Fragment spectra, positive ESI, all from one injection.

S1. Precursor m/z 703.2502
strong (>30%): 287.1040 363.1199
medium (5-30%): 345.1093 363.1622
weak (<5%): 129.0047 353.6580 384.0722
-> Unassigned. RT = 5.2 min

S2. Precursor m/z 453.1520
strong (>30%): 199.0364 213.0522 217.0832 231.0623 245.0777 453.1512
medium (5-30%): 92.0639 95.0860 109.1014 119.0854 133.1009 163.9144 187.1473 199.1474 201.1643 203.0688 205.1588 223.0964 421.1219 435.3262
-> Ion formula probably C23H26NaO8+. Confidence 0.83. RT = 5.5 min.
Peak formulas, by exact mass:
m/z 453.1512 C23H26NaO8+ precursor
m/z 245.0777 C12H14NaO4+
m/z 231.0623 C11H12NaO4+
m/z 223.0964 C12H15O4+
m/z 217.0832 C11H14NaO3+
m/z 213.0522 C11H10NaO3+
m/z 205.1588 C14H21O+
m/z 203.0688 C10H12NaO3+
m/z 201.1643 C15H21+
m/z 199.1474 C15H19+
m/z 199.0364 C10H8NaO3+
m/z 133.1009 C10H13+
m/z 119.0854 C9H11+
m/z 109.1014 C8H13+
m/z 95.0860 C7H11+

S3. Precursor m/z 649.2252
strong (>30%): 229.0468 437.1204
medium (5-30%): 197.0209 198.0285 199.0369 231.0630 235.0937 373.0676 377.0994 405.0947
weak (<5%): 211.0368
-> Ranked ion formulas (unconfirmed): C33H38NaO12+ 0.62. If right, neutral C33H38O12, [M+Na]+. Under C33H38NaO12+: fragment formulas: 437.1204 C22H22NaO8+, 405.0947 C21H18NaO7+, 377.0994 C20H18NaO6+, 373.0676 C20H14NaO6+, 235.0937 C11H16NaO4+, 231.0630 C11H12NaO4+, 229.0468 C11H10NaO4+, 199.0369 C10H8NaO3+, 197.0209 C10H6NaO3+. RT = 5.4 min

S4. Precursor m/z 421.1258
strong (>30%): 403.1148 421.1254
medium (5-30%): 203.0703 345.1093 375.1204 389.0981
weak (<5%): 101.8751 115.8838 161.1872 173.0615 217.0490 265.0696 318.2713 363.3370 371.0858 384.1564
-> Likely formula C22H22O7 ([M+Na]+, ion C22H22NaO7+). Confidence 0.87. RT = 5.6 min.
Peak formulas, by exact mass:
m/z 421.1254 C22H22NaO7+ precursor
m/z 403.1148 C22H20NaO6+ loss of H2O
m/z 375.1204 C21H20NaO5+ loss of CH2O2
m/z 345.1093 C20H18NaO4+ loss of C2H4O3
m/z 217.0490 C12H9O4+
m/z 203.0703 C12H11O3+

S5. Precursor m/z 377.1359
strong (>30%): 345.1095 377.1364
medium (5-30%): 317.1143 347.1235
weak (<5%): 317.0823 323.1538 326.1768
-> Ion formula probably C21H22NaO5+. Confidence 0.81. RT = 5.5 min.
Peak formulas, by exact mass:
m/z 377.1364 C21H22NaO5+ precursor
m/z 345.1095 C20H18NaO4+ loss of CH4O
m/z 317.1143 C19H18NaO3+ loss of C2H4O2

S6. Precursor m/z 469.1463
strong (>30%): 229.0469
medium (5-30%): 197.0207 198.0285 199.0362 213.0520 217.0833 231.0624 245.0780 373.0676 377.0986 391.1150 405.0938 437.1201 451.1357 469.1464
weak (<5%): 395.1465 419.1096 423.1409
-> Ion formula probably C23H26NaO9+. This ion alone may not settle the call. Confidence 0.84. RT = 5.3 min.
Peak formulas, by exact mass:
m/z 469.1464 C23H26NaO9+ precursor
m/z 451.1357 C23H24NaO8+ loss of H2O
m/z 437.1201 C22H22NaO8+ loss of CH4O
m/z 391.1150 C21H20NaO6+ loss of C2H6O3
m/z 245.0780 C12H14NaO4+
m/z 231.0624 C11H12NaO4+
m/z 229.0469 C11H10NaO4+
m/z 217.0833 C11H14NaO3+
m/z 213.0520 C11H10NaO3+
m/z 199.0362 C10H8NaO3+
m/z 198.0285 C10H7NaO3+•
m/z 197.0207 C10H6NaO3+

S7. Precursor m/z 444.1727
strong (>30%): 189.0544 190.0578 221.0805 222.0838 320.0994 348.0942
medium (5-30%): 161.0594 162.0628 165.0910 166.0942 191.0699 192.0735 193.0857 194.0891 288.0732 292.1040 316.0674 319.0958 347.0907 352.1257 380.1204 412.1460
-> Ion formula probably C24H27O8+. The selected precursor is its M+1 isotope peak. RT = 5.3 min

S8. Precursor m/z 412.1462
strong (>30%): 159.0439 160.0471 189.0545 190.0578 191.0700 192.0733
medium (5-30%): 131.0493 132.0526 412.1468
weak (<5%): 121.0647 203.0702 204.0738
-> No confident match or formula. RT = 5.3 min

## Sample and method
Sample origin: Stachytarpheta cayennensis
Instrument: Q Exactive
Preparation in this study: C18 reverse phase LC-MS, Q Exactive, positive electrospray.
Sample: method: C18 reverse phase, positive mode, Q Exactive; latitude and longitude as deposited: 21.59 N, 157.96 W; extract: methanol-water (4:1); material: plant
Data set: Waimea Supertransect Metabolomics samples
